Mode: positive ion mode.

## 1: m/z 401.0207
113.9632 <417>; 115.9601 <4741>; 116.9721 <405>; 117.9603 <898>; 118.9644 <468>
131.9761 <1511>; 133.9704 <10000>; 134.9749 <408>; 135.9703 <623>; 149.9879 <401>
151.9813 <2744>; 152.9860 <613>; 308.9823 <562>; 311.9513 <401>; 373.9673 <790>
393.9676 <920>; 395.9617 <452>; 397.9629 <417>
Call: Reads as inorganic or metal-containing ion. (p = 0.80). Eluted at 823 s.

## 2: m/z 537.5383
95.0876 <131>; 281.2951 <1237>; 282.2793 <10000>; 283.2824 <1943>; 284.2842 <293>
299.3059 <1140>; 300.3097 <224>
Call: Tentatively N-[2-(hexadecanoylamino)ethyl]hexadecanamide, CCCCCCCCCCCCCCCC(=O)NCCNC(=O)CCCCCCCCCCCCCCC or a related isomer (C34H68N2O2, [M+H]+). Likely class: Fatty Acyls. (p = 0.68). Eluted at 590 s.
Chance of each structure for C34H68N2O2 [M+H]+: N-[2-(hexadecanoylamino)ethyl]hexadecanamide, CCCCCCCCCCCCCCCC(=O)NCCNC(=O)CCCCCCCCCCCCCCC, p=0.68; none of these, p=0.32
Peak assignments: 281.2951 C18H37N2+; 282.2793 C18H36NO+; 299.3059 C18H39N2O+

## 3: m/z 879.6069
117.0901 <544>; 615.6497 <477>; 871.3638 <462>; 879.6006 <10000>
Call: Tentative composition C44H88NaO15+. Another ion of the same compound would help confirm this. (p = 0.71). Eluted at 548 s.
Peak assignments: 117.0901 C6H13O2+; 879.6006 precursor

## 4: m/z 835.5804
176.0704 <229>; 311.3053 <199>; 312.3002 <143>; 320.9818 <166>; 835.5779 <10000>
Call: Composition C42H84NaO14+; not identified further. Another ion of the same compound would help confirm this. Eluted at 551 s.

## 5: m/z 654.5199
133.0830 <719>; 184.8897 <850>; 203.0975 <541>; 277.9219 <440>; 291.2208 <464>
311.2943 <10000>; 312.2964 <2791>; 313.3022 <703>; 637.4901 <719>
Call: Tentatively CCCCCCCCCCCCCCCCCC(=O)OCCOCCOCCOCCOCCOCCOCCOCCO or a related isomer (C34H68O10, [M+NH4]+). This scan alone may not settle the call. (p = 0.52). Eluted at 559 s.
Chance of each structure for C34H68O10 [M+NH4]+: CCCCCCCCCCCCCCCCCC(=O)OCCOCCOCCOCCOCCOCCOCCOCCO, p=0.52; none of these, p=0.48
Peak assignments: 311.2943 C20H39O2+; 637.4901 C34H69O10+

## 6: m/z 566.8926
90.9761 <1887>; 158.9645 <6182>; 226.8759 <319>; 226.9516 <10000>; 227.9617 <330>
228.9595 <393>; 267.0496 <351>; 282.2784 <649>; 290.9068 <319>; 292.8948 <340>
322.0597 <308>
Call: Reads as inorganic or metal-containing ion. (p = 0.80). Eluted at 795 s.

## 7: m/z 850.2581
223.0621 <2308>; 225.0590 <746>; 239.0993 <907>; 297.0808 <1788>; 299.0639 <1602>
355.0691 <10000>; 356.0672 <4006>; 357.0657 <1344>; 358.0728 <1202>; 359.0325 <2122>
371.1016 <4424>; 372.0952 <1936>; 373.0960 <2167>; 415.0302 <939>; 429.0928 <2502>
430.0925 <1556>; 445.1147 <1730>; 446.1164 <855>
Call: Reads as siloxane background ion. (p = 0.95). Eluted at 664 s.

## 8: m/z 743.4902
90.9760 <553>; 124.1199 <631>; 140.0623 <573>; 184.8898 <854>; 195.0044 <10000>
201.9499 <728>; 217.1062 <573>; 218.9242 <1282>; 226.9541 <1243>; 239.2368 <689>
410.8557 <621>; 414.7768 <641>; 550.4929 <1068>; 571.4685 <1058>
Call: Ion C38H73NaO10P+, likely [M+Na]+ of C38H73O10P; structure open. This scan alone may not settle the call. (p = 0.79). Eluted at 790 s.
Peak assignments: 226.9541 C2H5NaO9P+; 239.2368 C16H31O+

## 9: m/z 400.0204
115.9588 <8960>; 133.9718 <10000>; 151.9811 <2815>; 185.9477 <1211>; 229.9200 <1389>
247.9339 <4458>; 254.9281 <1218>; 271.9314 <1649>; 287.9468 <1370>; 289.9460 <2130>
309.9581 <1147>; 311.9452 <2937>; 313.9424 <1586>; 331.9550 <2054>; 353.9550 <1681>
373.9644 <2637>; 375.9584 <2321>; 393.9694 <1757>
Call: Reads as inorganic or metal-containing ion. This scan alone may not settle the call. (p = 0.64). Eluted at 820 s.

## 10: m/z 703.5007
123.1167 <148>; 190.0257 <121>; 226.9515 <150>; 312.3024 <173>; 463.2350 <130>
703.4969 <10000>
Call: Tentatively CCCCCCCCCCCCCCCCCC(=O)OCCOCCOCCOCCOCCOCCOCCOCCOCCO or a related isomer (C36H72O11, [M+Na]+). This scan alone may not settle the call. (p = 0.62). Eluted at 556 s.
Chance of each structure for C36H72O11 [M+Na]+: CCCCCCCCCCCCCCCCCC(=O)OCCOCCOCCOCCOCCOCCOCCOCCOCCO, p=0.62; none of these, p=0.38
Peak assignments: 123.1167 C9H15+; 703.4969 precursor

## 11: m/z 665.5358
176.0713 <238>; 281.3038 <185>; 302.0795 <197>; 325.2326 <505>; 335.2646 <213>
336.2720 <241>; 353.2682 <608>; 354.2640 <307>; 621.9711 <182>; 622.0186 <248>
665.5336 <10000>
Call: Tentative composition C38H74NaO7+. This scan alone may not settle the call. Eluted at 705 s.

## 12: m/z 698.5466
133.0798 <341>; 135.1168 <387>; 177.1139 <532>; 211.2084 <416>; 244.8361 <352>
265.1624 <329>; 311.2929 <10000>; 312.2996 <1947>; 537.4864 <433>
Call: Tentatively CCCCCCCCCCCCCCCCCC(=O)OCCOCCOCCOCCOCCOCCOCCOCCOCCO or a related isomer (C36H72O11, [M+NH4]+). Likely class: Fatty Acyls. (p = 0.67). Eluted at 558 s.
Chance of each structure for C36H72O11 [M+NH4]+: CCCCCCCCCCCCCCCCCC(=O)OCCOCCOCCOCCOCCOCCOCCOCCOCCO, p=0.67; none of these, p=0.33
Peak assignments: 177.1139 C8H17O4+; 311.2929 C20H39O2+; 537.4864 C34H65O4+

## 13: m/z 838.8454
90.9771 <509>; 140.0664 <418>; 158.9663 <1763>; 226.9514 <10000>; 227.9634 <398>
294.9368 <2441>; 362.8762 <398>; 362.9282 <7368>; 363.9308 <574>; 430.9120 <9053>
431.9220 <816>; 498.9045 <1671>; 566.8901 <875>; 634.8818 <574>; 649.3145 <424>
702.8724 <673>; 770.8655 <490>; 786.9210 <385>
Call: Reads as salt cluster ion (C12H8O20F6Na11+). (p = 0.89). Eluted at 793 s.

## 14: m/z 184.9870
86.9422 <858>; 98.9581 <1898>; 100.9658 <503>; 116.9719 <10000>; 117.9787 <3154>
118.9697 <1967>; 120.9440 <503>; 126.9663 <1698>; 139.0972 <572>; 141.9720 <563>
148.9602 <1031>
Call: Reads as inorganic or metal-containing ion. This scan alone may not settle the call. (p = 0.70). Eluted at 680 s.

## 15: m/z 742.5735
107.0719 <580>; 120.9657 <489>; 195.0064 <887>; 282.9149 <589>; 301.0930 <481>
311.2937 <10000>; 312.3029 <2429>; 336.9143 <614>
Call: Tentatively CCCCCCCCCCCCCCCCCC(=O)OCCOCCOCCOCCOCCOCCOCCOCCOCCOCCO or a related isomer (C38H76O12, [M+NH4]+). Likely class: Fatty Acyls. (p = 0.65). Eluted at 555 s.
Chance of each structure for C38H76O12 [M+NH4]+: CCCCCCCCCCCCCCCCCC(=O)OCCOCCOCCOCCOCCOCCOCCOCCOCCOCCO, p=0.65; none of these, p=0.35
Peak assignments: 107.0719 C4H11O3+; 301.0930 C13H17O8+; 311.2937 C20H39O2+

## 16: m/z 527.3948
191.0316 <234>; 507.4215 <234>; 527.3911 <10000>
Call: Tentatively CCCCCCCCCCCCCCCCCC(=O)OCCOCCOCCOCCOCCO or a related isomer (C28H56O7, [M+Na]+). Likely class: Fatty Acyls. Another ion of the same compound would help confirm this. (p = 0.68). Eluted at 565 s.

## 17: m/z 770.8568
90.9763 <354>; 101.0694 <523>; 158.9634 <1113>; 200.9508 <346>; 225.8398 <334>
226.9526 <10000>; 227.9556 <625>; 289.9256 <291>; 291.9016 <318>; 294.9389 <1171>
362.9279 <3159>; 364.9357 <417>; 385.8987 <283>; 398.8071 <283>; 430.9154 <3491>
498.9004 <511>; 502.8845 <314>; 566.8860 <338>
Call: Reads as salt cluster ion (C11H7O18F6Na10+). This scan alone may not settle the call. (p = 0.85). Eluted at 793 s.

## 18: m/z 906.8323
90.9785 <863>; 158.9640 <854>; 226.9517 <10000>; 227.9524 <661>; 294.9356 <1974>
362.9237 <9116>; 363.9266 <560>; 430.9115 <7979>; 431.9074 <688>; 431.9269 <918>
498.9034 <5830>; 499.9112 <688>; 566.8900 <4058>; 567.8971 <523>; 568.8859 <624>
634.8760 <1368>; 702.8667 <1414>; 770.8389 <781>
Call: Reads as salt cluster ion (C13H13O26Na14+). (p = 0.90). Eluted at 794 s.

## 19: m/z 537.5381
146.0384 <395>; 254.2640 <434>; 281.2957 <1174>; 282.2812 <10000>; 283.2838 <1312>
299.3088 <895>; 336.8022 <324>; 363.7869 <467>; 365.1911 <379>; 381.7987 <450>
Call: Tentatively N-[2-(hexadecanoylamino)ethyl]hexadecanamide, CCCCCCCCCCCCCCCC(=O)NCCNC(=O)CCCCCCCCCCCCCCC or a related isomer (C34H68N2O2, [M+H]+). (p = 0.64). Eluted at 621 s.
Chance of each structure for C34H68N2O2 [M+H]+: N-[2-(hexadecanoylamino)ethyl]hexadecanamide, CCCCCCCCCCCCCCCC(=O)NCCNC(=O)CCCCCCCCCCCCCCC, p=0.64; none of these, p=0.36
Peak assignments: 281.2957 C18H37N2+; 282.2812 C18H36NO+; 299.3088 C18H39N2O+

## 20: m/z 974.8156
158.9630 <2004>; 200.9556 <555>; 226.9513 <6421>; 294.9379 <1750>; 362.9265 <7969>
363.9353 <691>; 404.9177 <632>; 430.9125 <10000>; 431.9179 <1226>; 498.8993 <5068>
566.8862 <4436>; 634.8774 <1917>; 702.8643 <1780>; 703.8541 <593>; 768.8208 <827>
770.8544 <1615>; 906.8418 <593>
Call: Reads as salt cluster ion (C14H14O28Na15+). (p = 0.65). Eluted at 793 s.

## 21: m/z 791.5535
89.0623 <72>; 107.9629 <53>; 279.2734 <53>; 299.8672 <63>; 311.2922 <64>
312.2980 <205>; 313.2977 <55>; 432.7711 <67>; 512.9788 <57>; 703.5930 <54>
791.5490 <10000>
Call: Composition C40H80NaO13+; not identified further. Another ion of the same compound would help confirm this. Eluted at 553 s.

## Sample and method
Mass spectrometer: maXis
Treatment: Glycocholic acid
Setting: bioreactor
Time: 6 h
Project: Bile Acid Bioreactor Samples
Tags: Bile Acids
